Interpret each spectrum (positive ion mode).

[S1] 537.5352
{[282.2788,100] (C18H36NO+) / [299.3043,30] (C18H39N2O+) / [281.2952,21] (C18H37N2+) / [283.2834,7] / [127.9535,4] / [382.7341,4] / [227.0223,4] / [398.1714,4] / [194.2423,3]}
Interpretation: [M+H]+ of C34H68N2O2; a weak lead is N-[2-(hexadecanoylamino)ethyl]hexadecanamide, CCCCCCCCCCCCCCCC(=O)NCCNC(=O)CCCCCCCCCCCCCCC or something close to it. Confidence 0.67. It comes off at 11.7 min.
Possible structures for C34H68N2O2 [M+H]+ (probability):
  N-[2-(hexadecanoylamino)ethyl]hexadecanamide, CCCCCCCCCCCCCCCC(=O)NCCNC(=O)CCCCCCCCCCCCCCC, p=0.67
  none of these, p=0.33

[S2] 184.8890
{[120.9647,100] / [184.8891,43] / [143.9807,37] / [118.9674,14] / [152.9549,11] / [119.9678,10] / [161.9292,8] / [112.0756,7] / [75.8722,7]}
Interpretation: Likely inorganic or metal-containing ion. Confidence 0.80. It comes off at 11.8 min.

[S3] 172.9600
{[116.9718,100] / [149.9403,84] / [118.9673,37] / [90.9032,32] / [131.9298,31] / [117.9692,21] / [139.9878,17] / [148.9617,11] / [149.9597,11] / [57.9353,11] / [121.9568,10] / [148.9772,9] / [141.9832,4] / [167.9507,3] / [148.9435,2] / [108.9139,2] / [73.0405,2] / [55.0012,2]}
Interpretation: Likely inorganic or metal-containing ion. Confidence 0.80. It comes off at 11.9 min.

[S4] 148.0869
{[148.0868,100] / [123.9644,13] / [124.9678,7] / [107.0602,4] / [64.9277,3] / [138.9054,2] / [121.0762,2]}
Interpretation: Tentative composition C8H10N3+. It comes off at 11.7 min.

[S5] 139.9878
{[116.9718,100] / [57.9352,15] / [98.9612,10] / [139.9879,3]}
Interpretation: Likely inorganic or metal-containing ion. Confidence 0.80. It comes off at 11.3 min.

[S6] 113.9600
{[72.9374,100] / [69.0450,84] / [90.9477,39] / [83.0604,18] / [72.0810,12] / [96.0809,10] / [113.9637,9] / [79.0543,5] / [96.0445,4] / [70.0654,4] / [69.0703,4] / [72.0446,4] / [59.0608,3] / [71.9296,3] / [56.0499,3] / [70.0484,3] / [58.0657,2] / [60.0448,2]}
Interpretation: Likely inorganic or metal-containing ion. A better scan would help confirm this. Confidence 0.77. It comes off at 11.8 min.

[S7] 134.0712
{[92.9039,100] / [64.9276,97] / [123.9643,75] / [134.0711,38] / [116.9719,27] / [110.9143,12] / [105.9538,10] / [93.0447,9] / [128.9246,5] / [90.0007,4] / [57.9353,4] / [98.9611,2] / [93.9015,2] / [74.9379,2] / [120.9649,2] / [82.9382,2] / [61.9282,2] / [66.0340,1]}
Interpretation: Likely inorganic or metal-containing ion. Confidence 0.80. It comes off at 11.9 min.

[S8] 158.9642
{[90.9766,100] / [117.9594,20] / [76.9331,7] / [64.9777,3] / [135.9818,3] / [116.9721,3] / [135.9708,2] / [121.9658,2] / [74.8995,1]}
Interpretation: Likely inorganic or metal-containing ion. Confidence 0.80. It comes off at 11.8 min.

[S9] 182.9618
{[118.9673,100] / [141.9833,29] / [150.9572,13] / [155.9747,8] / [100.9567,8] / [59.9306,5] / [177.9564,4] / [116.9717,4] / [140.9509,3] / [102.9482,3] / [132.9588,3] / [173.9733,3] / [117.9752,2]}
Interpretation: Likely inorganic or metal-containing ion. Confidence 0.80. It comes off at 11.9 min.

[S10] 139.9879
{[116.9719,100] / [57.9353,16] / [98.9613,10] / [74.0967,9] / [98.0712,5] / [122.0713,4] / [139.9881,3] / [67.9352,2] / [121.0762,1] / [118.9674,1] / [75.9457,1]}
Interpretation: Probably not a sample metabolite as such: nickel adduct ion, NiC4H6N2+. Confidence 0.60. It comes off at 11.8 min.

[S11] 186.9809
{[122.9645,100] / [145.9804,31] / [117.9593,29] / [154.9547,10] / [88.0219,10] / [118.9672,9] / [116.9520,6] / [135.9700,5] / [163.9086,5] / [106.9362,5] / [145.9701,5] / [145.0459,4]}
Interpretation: Likely inorganic or metal-containing ion. Confidence 0.80. It comes off at 11.9 min.

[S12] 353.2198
{[230.1400,100] (C12H16N5+) / [124.0870,17] (C6H10N3+) / [148.0868,13] (C8H10N3+) / [230.1620,5] / [324.3214,2] / [52.8959,2]}
Interpretation: Tentative composition C18H25N8+. Another ion of the same compound would help confirm this. Confidence 0.65. It comes off at 11.9 min.

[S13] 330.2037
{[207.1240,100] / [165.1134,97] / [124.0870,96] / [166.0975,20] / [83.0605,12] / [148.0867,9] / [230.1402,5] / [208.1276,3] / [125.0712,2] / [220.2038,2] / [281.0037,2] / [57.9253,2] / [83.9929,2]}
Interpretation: Low-mass fragments fit 166.0975 C8H12N3O+, 165.1134 C8H13N4+, 124.0870 C6H10N3+, 83.0605 C4H7N2+. Candidate ion formulas, none certain: C16H24N7O+ (86% of fragment height). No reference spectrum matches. It comes off at 11.8 min.

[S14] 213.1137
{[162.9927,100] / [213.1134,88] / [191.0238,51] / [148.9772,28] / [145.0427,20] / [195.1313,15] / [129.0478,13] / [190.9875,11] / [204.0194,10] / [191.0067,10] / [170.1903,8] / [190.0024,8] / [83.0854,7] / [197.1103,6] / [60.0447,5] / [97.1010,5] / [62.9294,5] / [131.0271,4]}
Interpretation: Tentative composition C12H13N4+. Another ion of the same compound would help confirm this. Much of the strong signal is not assigned to this ion. It comes off at 11.8 min.

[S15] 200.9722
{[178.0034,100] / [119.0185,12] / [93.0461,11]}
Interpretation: Likely inorganic or metal-containing ion. A better scan would help confirm this. Confidence 0.78. It comes off at 11.8 min.

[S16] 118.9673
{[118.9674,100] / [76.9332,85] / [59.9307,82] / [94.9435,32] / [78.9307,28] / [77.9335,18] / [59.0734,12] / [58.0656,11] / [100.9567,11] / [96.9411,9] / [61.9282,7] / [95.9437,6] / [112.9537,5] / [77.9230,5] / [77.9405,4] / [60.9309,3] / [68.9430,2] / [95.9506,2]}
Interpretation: Likely inorganic or metal-containing ion. Confidence 0.80. It comes off at 11.9 min.

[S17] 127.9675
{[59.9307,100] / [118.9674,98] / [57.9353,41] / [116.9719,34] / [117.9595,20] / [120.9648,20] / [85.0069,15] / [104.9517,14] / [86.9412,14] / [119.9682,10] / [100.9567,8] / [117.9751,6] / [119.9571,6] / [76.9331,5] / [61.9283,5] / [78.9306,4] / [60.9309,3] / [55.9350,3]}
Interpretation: Likely inorganic or metal-containing ion. Confidence 0.80. It comes off at 11.9 min.

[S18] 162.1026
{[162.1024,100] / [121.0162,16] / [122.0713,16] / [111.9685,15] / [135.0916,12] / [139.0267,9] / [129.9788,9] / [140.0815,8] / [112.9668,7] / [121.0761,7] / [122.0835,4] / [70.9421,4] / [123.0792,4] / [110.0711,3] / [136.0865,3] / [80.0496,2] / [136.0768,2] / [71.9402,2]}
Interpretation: The ion is C9H12N3+. A better scan would help confirm this. It comes off at 11.8 min.

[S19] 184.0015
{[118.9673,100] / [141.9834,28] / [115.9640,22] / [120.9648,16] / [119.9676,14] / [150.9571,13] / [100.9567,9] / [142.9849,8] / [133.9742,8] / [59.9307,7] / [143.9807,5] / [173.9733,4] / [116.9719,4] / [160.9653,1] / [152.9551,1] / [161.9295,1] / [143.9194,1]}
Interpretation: Likely inorganic or metal-containing ion. Confidence 0.80. It comes off at 11.9 min.

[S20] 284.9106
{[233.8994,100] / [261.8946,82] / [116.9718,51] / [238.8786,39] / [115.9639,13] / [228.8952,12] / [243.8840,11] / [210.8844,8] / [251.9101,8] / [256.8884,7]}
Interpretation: Likely inorganic or metal-containing ion. Confidence 0.80. It comes off at 11.9 min.

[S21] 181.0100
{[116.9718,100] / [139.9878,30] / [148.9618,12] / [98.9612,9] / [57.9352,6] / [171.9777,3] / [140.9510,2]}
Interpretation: Likely inorganic or metal-containing ion. Confidence 0.80. It comes off at 11.9 min.

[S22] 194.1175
{[194.1164,100] (precursor) / [135.0440,70] (C8H7O2+) / [58.0656,22] (C3H8N+) / [152.1182,6] / [107.0493,5] (C7H7O+) / [136.0864,4] / [189.8803,4] / [135.0912,3] / [135.1164,3] (C10H15+) / [152.0808,3] / [111.0913,3] / [176.0810,2] / [151.0967,2] / [177.1008,2] / [124.0864,1] / [152.0926,1] / [177.0771,1] / [93.0696,1]}
Interpretation: Ion C11H16NO2+, likely [M+H]+ of C11H15NO2; structure open. A better scan would help confirm this. Confidence 0.73. It comes off at 11.8 min.

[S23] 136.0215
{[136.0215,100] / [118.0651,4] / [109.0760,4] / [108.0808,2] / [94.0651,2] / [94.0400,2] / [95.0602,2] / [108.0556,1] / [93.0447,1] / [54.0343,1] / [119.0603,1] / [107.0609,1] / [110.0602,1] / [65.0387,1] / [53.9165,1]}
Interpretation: Formula: undetermined. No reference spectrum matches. It comes off at 11.7 min.

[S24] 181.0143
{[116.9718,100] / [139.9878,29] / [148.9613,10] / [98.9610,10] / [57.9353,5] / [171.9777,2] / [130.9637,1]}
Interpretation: Likely inorganic or metal-containing ion. Confidence 0.80. It comes off at 11.3 min.

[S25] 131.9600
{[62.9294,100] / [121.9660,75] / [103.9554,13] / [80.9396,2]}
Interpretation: Likely inorganic or metal-containing ion. Confidence 0.80. It comes off at 11.8 min.

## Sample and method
Species: Mus musculus
Acquired on: Q Exactive
Setting: chronic disruption of rhythms
Method: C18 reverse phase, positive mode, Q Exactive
Material: blood plasma
Latitude and longitude as deposited: 40.10 N, 107.25 W
Strain: C57BL/6N
Treatment: heat-killed Mycobacterium vaccae immunization
Social defeat: no (home cage control)
Time: day 64
Dataset: ONR Primary - plasma
Repository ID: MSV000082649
